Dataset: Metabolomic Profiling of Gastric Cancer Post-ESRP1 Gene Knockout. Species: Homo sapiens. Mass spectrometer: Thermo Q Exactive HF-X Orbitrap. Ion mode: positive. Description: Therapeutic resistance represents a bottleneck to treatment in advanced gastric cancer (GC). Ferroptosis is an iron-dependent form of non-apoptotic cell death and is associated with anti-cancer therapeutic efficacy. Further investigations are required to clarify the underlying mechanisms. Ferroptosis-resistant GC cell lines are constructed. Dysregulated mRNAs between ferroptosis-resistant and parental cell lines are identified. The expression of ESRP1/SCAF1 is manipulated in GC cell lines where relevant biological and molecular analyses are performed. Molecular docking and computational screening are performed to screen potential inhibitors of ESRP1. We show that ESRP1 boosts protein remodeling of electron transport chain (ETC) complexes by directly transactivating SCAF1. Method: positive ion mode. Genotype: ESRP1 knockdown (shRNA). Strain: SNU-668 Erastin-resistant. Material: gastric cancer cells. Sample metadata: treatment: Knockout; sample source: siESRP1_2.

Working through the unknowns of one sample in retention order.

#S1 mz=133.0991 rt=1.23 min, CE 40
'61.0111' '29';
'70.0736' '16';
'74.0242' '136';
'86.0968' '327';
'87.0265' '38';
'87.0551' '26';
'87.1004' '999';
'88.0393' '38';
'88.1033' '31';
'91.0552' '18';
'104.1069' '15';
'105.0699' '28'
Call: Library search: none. No confident formula. Fragments with one fitting formula: 86.0968 C5H12N+, 74.0242 C2H4NO2+. The spectrum may be mixed.

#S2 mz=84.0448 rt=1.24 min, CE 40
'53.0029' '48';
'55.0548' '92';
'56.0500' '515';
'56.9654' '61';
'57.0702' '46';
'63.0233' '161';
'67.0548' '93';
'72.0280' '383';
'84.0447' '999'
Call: C4H6NO+; most likely C4H5NO as [M+H]+. No structure assigned. The spectrum may be mixed.

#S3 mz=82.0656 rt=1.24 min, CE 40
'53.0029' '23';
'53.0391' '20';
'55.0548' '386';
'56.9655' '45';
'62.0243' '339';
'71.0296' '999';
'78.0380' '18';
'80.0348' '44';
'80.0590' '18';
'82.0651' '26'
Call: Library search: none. No confident formula. Losses from the precursor: HCN to 55.0548. Fragments with one fitting formula: 55.0548 C4H7+.

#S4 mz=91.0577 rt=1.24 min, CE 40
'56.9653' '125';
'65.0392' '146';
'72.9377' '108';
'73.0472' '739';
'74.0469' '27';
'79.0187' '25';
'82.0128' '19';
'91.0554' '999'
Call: Likely siloxane background ion.

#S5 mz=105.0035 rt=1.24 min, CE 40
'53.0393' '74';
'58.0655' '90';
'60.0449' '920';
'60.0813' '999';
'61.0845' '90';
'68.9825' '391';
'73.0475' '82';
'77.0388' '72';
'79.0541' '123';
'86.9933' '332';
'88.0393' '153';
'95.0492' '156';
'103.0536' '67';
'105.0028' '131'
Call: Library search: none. No confident formula. Losses from the precursor: H2O to 86.9933, 2 H2O to 68.9825.

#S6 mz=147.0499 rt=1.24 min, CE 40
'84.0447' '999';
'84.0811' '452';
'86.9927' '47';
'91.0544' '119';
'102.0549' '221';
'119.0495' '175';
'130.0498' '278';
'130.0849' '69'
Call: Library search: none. No confident formula. The spectrum may be mixed.

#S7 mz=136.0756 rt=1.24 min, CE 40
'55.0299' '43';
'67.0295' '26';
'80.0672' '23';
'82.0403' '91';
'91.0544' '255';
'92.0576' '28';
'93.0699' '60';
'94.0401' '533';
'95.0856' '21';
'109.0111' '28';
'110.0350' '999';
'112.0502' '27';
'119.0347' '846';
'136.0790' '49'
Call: The ion is C8H10NO+. A better scan would help confirm this. Some main peaks are unassigned, so the spectrum may be mixed. The spectrum may be mixed.

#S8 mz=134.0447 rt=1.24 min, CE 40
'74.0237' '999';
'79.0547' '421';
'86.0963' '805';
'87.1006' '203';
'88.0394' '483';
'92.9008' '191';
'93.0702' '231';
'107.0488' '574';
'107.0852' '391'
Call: Best structure, with high confidence: Aspartic acid, NC(CC(=O)O)C(=O)O (C4H7NO4, [M+H]+). Some main peaks are unassigned, so the spectrum may be mixed. The spectrum may be mixed.

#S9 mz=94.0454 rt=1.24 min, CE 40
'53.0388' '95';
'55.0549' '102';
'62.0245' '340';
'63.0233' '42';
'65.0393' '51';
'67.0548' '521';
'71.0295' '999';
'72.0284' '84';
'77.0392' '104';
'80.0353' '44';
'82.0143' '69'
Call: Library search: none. No confident formula.

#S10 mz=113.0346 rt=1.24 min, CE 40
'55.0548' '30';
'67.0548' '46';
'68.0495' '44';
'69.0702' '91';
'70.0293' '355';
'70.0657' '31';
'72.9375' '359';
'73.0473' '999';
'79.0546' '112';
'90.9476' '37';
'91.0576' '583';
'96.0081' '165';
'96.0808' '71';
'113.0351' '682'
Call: The ion is C4H5N2O2+. Some main peaks are unassigned, so the spectrum may be mixed. The spectrum may be mixed.

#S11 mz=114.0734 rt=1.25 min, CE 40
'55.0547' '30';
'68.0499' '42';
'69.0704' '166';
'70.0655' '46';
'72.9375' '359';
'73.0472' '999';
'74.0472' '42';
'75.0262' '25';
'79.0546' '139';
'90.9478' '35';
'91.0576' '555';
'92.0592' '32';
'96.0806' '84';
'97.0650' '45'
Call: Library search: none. No confident formula.

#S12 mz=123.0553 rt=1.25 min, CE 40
'53.0392' '15' <C4H5+ (loss of C2H2N2O)>;
'67.0548' '10' <C5H7+ (loss of CN2O)>;
'77.0395' '12';
'78.0342' '26' <C5H4N+ (loss of CH3NO)>;
'79.0549' '43';
'80.0498' '234' <C5H6N+ (loss of HNCO)>;
'81.0530' '11';
'81.0705' '22';
'95.0492' '104';
'96.0440' '55' <C5H6NO+ (loss of HCN)>;
'105.0327' '7';
'106.0292' '17' <C6H4NO+ (loss of NH3)>;
'123.0555' '999' <C6H7N2O+ precursor>
Call: Tentatively Nicotinamide, NC(=O)c1cccnc1 (C6H6N2O, [M+H]+).
Chance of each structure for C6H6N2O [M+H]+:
Nicotinamide, NC(=O)c1cccnc1 0.70
other 0.30

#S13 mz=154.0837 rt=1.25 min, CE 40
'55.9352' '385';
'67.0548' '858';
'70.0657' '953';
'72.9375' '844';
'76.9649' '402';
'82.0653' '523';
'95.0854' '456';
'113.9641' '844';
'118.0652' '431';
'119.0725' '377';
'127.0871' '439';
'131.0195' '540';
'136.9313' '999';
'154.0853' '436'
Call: Tentative composition C8H12NO2+.

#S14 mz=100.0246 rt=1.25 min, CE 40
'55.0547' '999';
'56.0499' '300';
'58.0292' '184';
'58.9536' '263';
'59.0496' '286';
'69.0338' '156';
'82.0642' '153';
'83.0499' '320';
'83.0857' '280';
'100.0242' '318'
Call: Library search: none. No confident formula.

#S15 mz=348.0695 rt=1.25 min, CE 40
'85.0286' '46' <C4H5O2+>;
'97.0288' '23';
'98.9843' '25';
'136.0615' '999';
'136.0851' '50';
'161.9105' '24';
'164.9947' '31';
'348.0683' '158' <C10H15N5O7P+ precursor>
Call: Likely adenosine 5'-monophosphate, Nc1ncnc2c1ncn2C1OC(COP(=O)(O)O)C(O)C1O (C10H14N5O7P, [M+H]+).
Chance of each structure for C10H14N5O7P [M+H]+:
adenosine 5'-monophosphate, Nc1ncnc2c1ncn2C1OC(COP(=O)(O)O)C(O)C1O 0.78
2'-Adenylic acid, Nc1ncnc2c1ncn2C1OC(CO)C(O)C1OP(=O)(O)O 0.05
3'-AMP, Nc1ncnc2c1ncn2C1OC(CO)C(OP(=O)(O)O)C1O 0.04
7-(5-O-phosphono-ribofuranosyl)-7H-purin-2-amine, N=c1nc2ncn(C3OC(COP(=O)(O)O)C(O)C3O)c2c[nH]1 0.03
other 0.10

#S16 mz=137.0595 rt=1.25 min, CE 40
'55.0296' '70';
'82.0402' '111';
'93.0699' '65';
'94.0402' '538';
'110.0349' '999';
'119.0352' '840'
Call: Tentative composition C8H9O2+. A better scan would help confirm this. The spectrum may be mixed.

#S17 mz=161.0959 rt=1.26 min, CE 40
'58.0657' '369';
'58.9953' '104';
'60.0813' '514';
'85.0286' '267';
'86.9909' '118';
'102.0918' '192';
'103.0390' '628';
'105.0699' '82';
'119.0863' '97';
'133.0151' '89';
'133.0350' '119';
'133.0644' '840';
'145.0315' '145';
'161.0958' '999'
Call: Tentative composition C11H13O+. Some main peaks are unassigned, so the spectrum may be mixed.

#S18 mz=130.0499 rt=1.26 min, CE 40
'56.0498' '39';
'80.0756' '29';
'84.0447' '999' <C4H6NO+ (loss of CH2O2)>;
'84.0812' '601';
'85.0292' '45' <C4H5O2+ (loss of CH3NO)>;
'85.0482' '68';
'91.0537' '31';
'103.0552' '51';
'130.0495' '78' <C5H8NO3+ precursor>
Call: Tentatively Pyroglutamic acid, O=C1CCC(C(=O)O)N1 (C5H7NO3, [M+H]+). The spectrum may be mixed.
Chance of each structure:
Pyroglutamic acid, O=C1CCC(C(=O)O)N1 as [M+H]+ 0.68
glutamic acid, NC(CCC(=O)O)C(=O)O as [M+H-H2O]+ 0.09
other 0.23

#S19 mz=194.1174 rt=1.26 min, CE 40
'50.9768' '33';
'58.0658' '245' <C3H8N+ (loss of C8H8O2)>;
'70.0652' '32';
'107.0492' '140' <C7H7O+ (loss of C4H9NO)>;
'121.0644' '50' <C8H9O+ (loss of C3H7NO)>;
'135.0437' '922' <C8H7O2+ (loss of C3H9N)>;
'136.0451' '71';
'138.0648' '44';
'163.0388' '360';
'163.0748' '210' <C10H11O2+ (loss of CH5N)>;
'170.9137' '91';
'177.0914' '87' <C11H13O2+ (loss of NH3)>;
'188.9246' '84';
'194.1173' '999' <C11H16NO2+ precursor>
Call: C11H16NO2+; most likely C11H15NO2 as [M+H]+. No structure assigned.
Chance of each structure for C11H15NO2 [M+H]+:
3,4-Methylenedioxy-N-methylamphetamine (MDMA), CNC(C)Cc1ccc2c(c1)OCO2 0.12
n-methylsalsolinol, CC1c2cc(O)c(O)cc2CCN1C 0.05
4-[2-(methylamino)propyl]benzoic acid, CNC(C)Cc1ccc(C(=O)O)cc1 0.04
other 0.79

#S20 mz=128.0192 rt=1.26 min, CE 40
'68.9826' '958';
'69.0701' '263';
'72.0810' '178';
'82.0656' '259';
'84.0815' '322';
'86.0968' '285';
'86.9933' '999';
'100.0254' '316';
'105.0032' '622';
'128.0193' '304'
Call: Reads as magnesium adduct ion (MgC3H6NO3+).

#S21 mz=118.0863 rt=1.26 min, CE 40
'55.0546' '81' <C4H7+ (loss of CH5NO2)>;
'56.9421' '19';
'58.0656' '151' <C3H8N+ (loss of C2H4O2)>;
'59.0734' '196';
'72.0559' '28';
'72.0811' '670' <C4H10N+ (loss of CH2O2)>;
'72.9370' '23';
'73.0847' '29';
'76.0389' '20';
'79.0543' '43';
'91.0545' '999';
'101.0342' '17';
'118.0861' '762' <C5H12NO2+ precursor>
Call: The ion is C5H12NO2+.

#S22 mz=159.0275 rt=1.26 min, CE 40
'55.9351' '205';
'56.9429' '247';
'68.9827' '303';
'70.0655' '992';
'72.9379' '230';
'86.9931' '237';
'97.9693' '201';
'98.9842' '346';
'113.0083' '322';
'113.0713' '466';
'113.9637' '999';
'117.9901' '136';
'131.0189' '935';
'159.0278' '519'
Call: The ion is C5H4N4NaO+. Possibly formed in the source. Some main peaks are unassigned, so the spectrum may be mixed.

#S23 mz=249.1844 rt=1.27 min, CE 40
'53.0216' '46';
'118.0779' '170' <C9H10+•>;
'133.0661' '97';
'150.0679' '114' <C9H10O2+•>;
'160.1248' '84';
'161.0956' '999' <C11H13O+ (loss of C5H12O)>;
'161.1236' '77';
'162.1000' '106';
'176.1194' '155' <C12H16O+•>;
'249.1845' '136' <C16H25O2+ precursor>
Call: C16H25O2+; most likely C16H24O2 as [M+H]+. No structure assigned.

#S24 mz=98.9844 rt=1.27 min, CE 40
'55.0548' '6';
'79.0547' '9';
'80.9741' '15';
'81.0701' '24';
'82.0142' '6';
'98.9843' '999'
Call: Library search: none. No confident formula. Losses from the precursor: H2O to 80.9741.

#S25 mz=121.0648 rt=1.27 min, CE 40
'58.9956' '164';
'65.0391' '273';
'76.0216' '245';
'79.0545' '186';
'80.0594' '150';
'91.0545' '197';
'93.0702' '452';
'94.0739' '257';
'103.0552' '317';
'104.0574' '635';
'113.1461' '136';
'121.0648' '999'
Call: The ion is C8H9O+. The spectrum may be mixed.

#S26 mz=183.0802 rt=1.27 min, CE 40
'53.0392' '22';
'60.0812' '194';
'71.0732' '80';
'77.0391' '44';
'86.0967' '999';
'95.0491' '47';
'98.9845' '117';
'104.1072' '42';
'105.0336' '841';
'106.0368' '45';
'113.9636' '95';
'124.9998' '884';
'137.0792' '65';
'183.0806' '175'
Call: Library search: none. No confident formula. Losses from the precursor: C6H6 to 105.0336. Fragments with one fitting formula: 86.0967 C5H12N+, 60.0812 C3H10N+.

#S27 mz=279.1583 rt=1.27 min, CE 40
'57.0703' '78' <C4H9+>;
'70.0650' '23';
'104.1070' '50';
'121.0290' '21';
'149.0230' '999' <C8H5O3+ (loss of C8H18O)>;
'149.0442' '19';
'150.0273' '64';
'180.9035' '56';
'221.0182' '54';
'254.9492' '25'
Call: Tentatively Dibutyl phthalate, CCCCOC(=O)c1ccccc1C(=O)OCCCC or a related isomer (C16H22O4, [M+H]+).
Chance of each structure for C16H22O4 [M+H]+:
Dibutyl phthalate, CCCCOC(=O)c1ccccc1C(=O)OCCCC 0.68
Diisobutyl phthalate, CC(C)COC(=O)c1ccccc1C(=O)OCC(C)C 0.09
other 0.23

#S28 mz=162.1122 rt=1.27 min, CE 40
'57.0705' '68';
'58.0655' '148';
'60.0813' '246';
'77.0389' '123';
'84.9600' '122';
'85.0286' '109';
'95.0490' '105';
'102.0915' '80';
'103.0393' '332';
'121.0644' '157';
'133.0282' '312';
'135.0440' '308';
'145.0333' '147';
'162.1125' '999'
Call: The ion is C7H16NO3+.

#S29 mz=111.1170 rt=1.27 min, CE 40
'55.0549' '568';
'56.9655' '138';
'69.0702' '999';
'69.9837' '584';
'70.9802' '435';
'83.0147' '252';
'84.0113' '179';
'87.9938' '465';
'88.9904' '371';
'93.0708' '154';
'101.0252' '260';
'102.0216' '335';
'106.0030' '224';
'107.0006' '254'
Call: The ion is C8H15+. Possibly formed in the source. Some main peaks are unassigned, so the spectrum may be mixed.
